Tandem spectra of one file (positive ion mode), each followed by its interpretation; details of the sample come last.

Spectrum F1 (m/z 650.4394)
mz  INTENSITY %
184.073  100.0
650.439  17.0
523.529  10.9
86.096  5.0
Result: Likely the lipid PC 25:1;O (C33H64NO9P, [M+H]+). Confidence 0.81. Retention time: 17.2 min.
Peak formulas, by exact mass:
650.439 C33H65NO9P+ precursor
184.073 C5H15NO4P+
86.096 C5H12N+

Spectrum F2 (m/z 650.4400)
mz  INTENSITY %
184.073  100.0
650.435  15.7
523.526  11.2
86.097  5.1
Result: Likely the lipid PC 25:1;O (C33H64NO9P, [M+H]+). Confidence 0.81. Retention time: 18.3 min.
Peak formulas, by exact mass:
650.435 C33H65NO9P+ precursor
184.073 C5H15NO4P+
86.097 C5H12N+

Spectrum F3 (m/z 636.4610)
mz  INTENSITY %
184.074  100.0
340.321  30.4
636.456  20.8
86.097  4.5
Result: C33H67NO8P+; most likely C33H66NO8P as [M+H]+. No structure assigned. Likely class: Glycerophospholipids. Confidence 0.81. Retention time: 20.5 min.
Peak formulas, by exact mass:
636.456 C33H67NO8P+ precursor
340.321 C21H42NO2+
184.074 C5H15NO4P+
86.097 C5H12N+

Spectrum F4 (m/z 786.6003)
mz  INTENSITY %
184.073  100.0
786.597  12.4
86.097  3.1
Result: Ion formula C44H85NO8P+; adduct and structure open. Likely class: Glycerophospholipids. Confidence 1.00. Retention time: 20.6 min.
Peak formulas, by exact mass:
786.597 C44H85NO8P+ precursor
184.073 C5H15NO4P+

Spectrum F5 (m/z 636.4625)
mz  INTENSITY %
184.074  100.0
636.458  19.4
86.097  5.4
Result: Lipid PC 25:0 (C33H66NO8P, [M+H]+); chains and positions are not fixed. Confidence 0.97. Retention time: 21.5 min.
Peak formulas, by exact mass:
636.458 C33H67NO8P+ precursor
184.074 C5H15NO4P+
86.097 C5H12N+

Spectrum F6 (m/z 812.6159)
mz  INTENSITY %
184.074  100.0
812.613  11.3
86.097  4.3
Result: C46H87NO8P+; most likely C46H86NO8P as [M+H]+. No structure assigned. Likely class: Glycerophospholipids. Confidence 0.89. Retention time: 21.6 min.
Peak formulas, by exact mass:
812.613 C46H87NO8P+ precursor
184.074 C5H15NO4P+
86.097 C5H12N+

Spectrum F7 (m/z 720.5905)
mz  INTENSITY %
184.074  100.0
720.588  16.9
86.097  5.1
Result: Ion formula C40H83NO7P+; adduct and structure open. Likely class: Glycerophospholipids. A better scan would help confirm this. Confidence 0.93. Retention time: 21.7 min.
Peak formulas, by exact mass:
720.588 C40H83NO7P+ precursor
184.074 C5H15NO4P+
86.097 C5H12N+

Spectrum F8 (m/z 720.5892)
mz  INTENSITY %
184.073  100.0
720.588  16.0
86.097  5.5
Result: Ion formula C40H83NO7P+; adduct and structure open. Likely class: Glycerophospholipids. Confidence 1.00. Retention time: 21.8 min.
Peak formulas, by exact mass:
720.588 C40H83NO7P+ precursor
184.073 C5H15NO4P+
86.097 C5H12N+

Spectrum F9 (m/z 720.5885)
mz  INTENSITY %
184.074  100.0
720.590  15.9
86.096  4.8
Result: Ion formula C40H83NO7P+; adduct and structure open. Likely class: Glycerophospholipids. A better scan would help confirm this. Confidence 0.94. Retention time: 21.8 min.
Peak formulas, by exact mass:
720.590 C40H83NO7P+ precursor
184.074 C5H15NO4P+
86.096 C5H12N+

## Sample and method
Instrument: impact II
Run type: blank
Dataset: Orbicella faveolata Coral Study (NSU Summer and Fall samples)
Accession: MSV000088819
